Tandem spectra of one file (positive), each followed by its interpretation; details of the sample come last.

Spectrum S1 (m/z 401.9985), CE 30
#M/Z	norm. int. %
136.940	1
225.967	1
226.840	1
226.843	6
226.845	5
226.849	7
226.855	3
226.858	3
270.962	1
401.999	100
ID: Likely inorganic or metal-containing ion. (p = 0.65).

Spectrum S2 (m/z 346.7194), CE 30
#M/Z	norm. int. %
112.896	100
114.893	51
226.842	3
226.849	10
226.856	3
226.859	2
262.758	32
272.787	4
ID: Likely inorganic or metal-containing ion. (p = 0.65).

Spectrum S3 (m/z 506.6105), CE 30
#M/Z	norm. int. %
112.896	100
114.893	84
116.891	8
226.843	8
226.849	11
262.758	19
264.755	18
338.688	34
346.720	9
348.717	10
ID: Likely inorganic or metal-containing ion. (p = 0.65).

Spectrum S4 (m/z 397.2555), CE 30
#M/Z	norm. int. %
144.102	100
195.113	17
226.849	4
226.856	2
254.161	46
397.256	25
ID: Best ion formula, uncertain: C18H33N6O4+. (p = 0.68).
Peak formulas, by exact mass: 397.256 C18H33N6O4+ (precursor); 254.161 C11H20N5O2+; 195.113 C10H15N2O2+; 144.102 C7H14NO2+

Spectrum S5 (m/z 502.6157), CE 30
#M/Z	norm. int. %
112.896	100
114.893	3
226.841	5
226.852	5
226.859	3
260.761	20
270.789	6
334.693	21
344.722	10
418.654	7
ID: Likely inorganic or metal-containing ion. (p = 0.65).

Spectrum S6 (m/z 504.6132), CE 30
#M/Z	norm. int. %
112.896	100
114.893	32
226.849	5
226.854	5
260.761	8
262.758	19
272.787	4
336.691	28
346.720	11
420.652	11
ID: Likely inorganic or metal-containing ion. (p = 0.65).

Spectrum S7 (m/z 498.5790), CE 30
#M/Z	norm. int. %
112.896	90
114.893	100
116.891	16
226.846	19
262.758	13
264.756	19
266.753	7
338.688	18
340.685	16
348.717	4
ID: Likely inorganic or metal-containing ion. (p = 0.65).

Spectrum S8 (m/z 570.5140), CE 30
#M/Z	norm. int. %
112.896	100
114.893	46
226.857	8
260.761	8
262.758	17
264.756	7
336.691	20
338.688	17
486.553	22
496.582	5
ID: Likely inorganic or metal-containing ion. (p = 0.65).

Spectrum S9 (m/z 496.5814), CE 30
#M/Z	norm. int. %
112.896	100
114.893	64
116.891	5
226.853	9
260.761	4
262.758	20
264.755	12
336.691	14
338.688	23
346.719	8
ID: Likely inorganic or metal-containing ion. (p = 0.65).

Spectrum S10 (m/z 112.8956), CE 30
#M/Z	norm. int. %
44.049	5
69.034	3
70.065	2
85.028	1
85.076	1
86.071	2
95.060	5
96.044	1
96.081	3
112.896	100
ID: Formula: undetermined. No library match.

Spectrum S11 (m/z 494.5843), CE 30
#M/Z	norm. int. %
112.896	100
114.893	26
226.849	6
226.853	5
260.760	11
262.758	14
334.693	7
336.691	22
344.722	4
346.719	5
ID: Likely inorganic or metal-containing ion. (p = 0.65).

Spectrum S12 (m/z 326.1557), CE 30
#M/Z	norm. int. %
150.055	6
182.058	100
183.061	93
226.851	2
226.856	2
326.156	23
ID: Best ion formula, uncertain: C17H22N2NaO3+. The selected precursor is its M+1 isotope peak. (p = 0.76).

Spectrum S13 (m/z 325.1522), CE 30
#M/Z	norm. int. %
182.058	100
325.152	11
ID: Best ion formula, uncertain: C17H22N2NaO3+. (p = 0.78).
Peak formulas, by exact mass: 325.152 C17H22N2NaO3+ (precursor); 182.058 C10H9NNaO+

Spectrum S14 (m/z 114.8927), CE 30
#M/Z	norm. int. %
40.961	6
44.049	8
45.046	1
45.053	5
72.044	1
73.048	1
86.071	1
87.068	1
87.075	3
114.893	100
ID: Formula: undetermined. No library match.

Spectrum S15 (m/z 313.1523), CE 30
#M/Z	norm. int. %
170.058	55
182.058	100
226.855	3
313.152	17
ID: C16H22N2NaO3+; most likely C16H22N2O3 as [M+Na]+. No structure assigned. (p = 0.75).
Peak formulas, by exact mass: 313.152 C16H22N2NaO3+ (precursor); 182.058 C10H9NNaO+; 170.058 C9H9NNaO+

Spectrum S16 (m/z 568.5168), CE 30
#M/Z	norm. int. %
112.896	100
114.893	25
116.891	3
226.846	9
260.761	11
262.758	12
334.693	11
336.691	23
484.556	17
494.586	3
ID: Likely inorganic or metal-containing ion. (p = 0.80).

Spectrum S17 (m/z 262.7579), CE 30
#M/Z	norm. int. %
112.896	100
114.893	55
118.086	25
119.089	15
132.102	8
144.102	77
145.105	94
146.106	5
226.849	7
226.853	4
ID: Formula: undetermined. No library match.

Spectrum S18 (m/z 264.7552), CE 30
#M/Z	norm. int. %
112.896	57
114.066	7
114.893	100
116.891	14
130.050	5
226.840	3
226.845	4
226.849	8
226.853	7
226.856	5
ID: Formula: undetermined. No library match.

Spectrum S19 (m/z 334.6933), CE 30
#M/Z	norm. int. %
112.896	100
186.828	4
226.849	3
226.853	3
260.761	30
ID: Likely inorganic or metal-containing ion. (p = 0.65).

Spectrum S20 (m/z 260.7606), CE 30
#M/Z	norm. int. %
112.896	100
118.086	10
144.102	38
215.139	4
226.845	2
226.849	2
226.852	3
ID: Likely inorganic or metal-containing ion. (p = 0.80).

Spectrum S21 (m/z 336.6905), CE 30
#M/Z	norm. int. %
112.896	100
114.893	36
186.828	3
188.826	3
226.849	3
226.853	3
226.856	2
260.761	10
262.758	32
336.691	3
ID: Likely inorganic or metal-containing ion. (p = 0.80).

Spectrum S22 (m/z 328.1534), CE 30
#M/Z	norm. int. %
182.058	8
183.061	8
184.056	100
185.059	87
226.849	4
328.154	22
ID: Ranked ion formulas (unconfirmed): C11H26N3O6S+, score 0.39. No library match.

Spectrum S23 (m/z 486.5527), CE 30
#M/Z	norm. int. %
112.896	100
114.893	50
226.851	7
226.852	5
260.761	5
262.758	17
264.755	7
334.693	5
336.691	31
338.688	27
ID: Likely inorganic or metal-containing ion. (p = 0.80).

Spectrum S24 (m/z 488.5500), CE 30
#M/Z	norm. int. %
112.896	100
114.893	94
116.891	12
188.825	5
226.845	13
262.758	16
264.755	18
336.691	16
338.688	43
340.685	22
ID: Likely inorganic or metal-containing ion. (p = 0.65).

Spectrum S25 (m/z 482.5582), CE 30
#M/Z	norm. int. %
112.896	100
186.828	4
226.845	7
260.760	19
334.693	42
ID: Likely inorganic or metal-containing ion. (p = 0.65).

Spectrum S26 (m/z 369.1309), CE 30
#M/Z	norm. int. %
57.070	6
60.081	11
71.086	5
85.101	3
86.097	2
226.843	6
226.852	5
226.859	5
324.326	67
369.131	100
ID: Fragments with one fitting formula: 85.101 C6H13+, 71.086 C5H11+, 60.081 C3H10N+, 57.070 C4H9+. Formula: undetermined. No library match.

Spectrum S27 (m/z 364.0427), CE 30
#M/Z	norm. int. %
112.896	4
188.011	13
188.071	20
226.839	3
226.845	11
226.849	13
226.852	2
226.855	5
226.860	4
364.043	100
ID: Best ion formula, uncertain: C14H15KNO8+. This ion alone may not settle the call.

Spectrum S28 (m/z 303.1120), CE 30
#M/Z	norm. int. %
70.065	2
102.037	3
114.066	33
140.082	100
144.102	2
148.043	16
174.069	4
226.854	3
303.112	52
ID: Best ion formula, uncertain: C11H19N4O4S+. (p = 0.57).
Peak formulas, by exact mass: 303.112 C11H19N4O4S+ (precursor); 148.043 C5H10NO2S+; 140.082 C6H10N3O+; 114.066 C4H8N3O+

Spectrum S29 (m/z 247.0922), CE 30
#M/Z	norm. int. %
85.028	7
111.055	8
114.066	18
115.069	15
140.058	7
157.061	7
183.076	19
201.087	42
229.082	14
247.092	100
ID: C9H15N2O6+; most likely C9H14N2O6 as [M+H]+. No structure assigned. (p = 0.85).
Peak formulas, by exact mass: 247.092 C9H15N2O6+ (precursor); 229.082 C9H13N2O5+; 201.087 C8H13N2O4+; 183.076 C8H11N2O3+; 157.061 C6H9N2O3+; 140.058 C6H8N2O2+•; 111.055 C5H7N2O+; 85.028 C4H5O2+

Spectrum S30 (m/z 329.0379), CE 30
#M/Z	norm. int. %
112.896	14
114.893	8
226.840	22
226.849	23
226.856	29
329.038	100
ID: Likely inorganic or metal-containing ion. (p = 0.65).

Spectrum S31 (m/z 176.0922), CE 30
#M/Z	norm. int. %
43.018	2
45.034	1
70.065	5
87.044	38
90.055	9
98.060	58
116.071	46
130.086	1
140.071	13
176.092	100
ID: Likely Spermidic acid, O=C(O)CCCNCCC(=O)O (C7H13NO4, [M+H]+). (p = 0.71).
Possible structures for C7H13NO4 [M+H]+ (probability): 71% Spermidic acid, O=C(O)CCCNCCC(=O)O; 29% not listed
Peak formulas, by exact mass: 176.092 C7H14NO4+ (precursor); 140.071 C7H10NO2+; 116.071 C5H10NO2+; 98.060 C5H8NO+; 90.055 C3H8NO2+; 87.044 C4H7O2+; 70.065 C4H8N+

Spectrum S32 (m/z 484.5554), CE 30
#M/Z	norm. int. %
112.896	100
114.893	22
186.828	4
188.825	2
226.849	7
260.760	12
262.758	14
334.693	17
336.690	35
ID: Likely inorganic or metal-containing ion. (p = 0.80).

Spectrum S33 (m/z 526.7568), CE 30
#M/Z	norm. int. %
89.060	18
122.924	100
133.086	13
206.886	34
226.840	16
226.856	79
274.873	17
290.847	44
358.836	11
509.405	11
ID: Likely inorganic or metal-containing ion. (p = 0.80).

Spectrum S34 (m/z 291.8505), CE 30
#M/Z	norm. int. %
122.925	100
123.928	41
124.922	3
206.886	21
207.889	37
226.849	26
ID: Likely inorganic or metal-containing ion. (p = 0.80).
